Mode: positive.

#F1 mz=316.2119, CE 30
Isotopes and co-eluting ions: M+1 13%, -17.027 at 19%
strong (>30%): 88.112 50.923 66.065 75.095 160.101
Tentative composition C16H30NO5+. Much of the strong signal is not assigned to this ion. It comes off at 18.1 min.

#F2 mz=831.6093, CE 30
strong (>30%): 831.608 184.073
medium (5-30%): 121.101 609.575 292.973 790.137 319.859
Tentative composition C49H85NO7P+. The spectrum may be mixed. It comes off at 18.1 min.

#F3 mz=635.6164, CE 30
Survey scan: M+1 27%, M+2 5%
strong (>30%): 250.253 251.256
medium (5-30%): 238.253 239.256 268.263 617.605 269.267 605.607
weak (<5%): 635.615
Tentatively the lipid Cer 41:2;O2 (C41H79NO3, [M+H]+). The selected precursor is its M+1 isotope peak. It comes off at 18.1 min.

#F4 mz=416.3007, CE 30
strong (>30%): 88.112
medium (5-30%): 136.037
Tentative composition C22H42NO6+. A better scan would help confirm this. The spectrum may be mixed. It comes off at 18.1 min.
Annotated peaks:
88.112 C5H14N+

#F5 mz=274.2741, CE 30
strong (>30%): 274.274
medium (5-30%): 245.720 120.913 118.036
Tentative composition C16H36NO2+. The spectrum may be mixed. It comes off at 18.1 min.

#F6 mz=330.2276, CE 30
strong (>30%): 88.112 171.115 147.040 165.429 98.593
Tentative composition C17H32NO5+. A better scan would help confirm this. Much of the strong signal is not assigned to this ion. The spectrum may be mixed. It comes off at 18.1 min.

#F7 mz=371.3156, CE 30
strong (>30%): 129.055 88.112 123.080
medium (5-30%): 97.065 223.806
Tentatively Di(2-ethylhexyl) adipate, CCCCC(CC)COC(=O)CCCCC(=O)OCC(CC)CCCC (C22H42O4, [M+H]+). Likely class: Fatty Acyls. A better scan would help confirm this. The spectrum may be mixed. It comes off at 18.1 min.
Chance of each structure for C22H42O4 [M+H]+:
Di(2-ethylhexyl) adipate, CCCCC(CC)COC(=O)CCCCC(=O)OCC(CC)CCCC (0.57)
Dioctyl adipate, CCCCCCCCOC(=O)CCCCC(=O)OCCCCCCCC (0.10)
6-hexadecoxy-6-oxohexanoic acid, CCCCCCCCCCCCCCCCOC(=O)CCCCC(=O)O (0.03)
not listed (0.30)
Annotated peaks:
97.065 C6H9O+
123.080 C8H11O+
129.055 C6H9O3+

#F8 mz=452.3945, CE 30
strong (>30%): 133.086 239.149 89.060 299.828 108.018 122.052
[M+NH4]+ of C24H50O6; a weak lead is CCCCCCCCCCCCCCOCCOCCOCCOCCOCCO or something close to it. The spectrum may be mixed. It comes off at 18.1 min.
Chance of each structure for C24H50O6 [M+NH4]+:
CCCCCCCCCCCCCCOCCOCCOCCOCCOCCO (0.52)
not listed (0.48)
Annotated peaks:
239.149 C10H23O6+

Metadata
Sample origin: Caenorhabditis elegans
Acquired on: Thermo Orbitrap ID-X Tribrid
Method: positive mode lipidomics, C18
Medium: NGM plates with OP50, 51 mM NaCl
Time: day 1 adult
Genotype: wild type
Material: whole worms (day 1 adults)
Run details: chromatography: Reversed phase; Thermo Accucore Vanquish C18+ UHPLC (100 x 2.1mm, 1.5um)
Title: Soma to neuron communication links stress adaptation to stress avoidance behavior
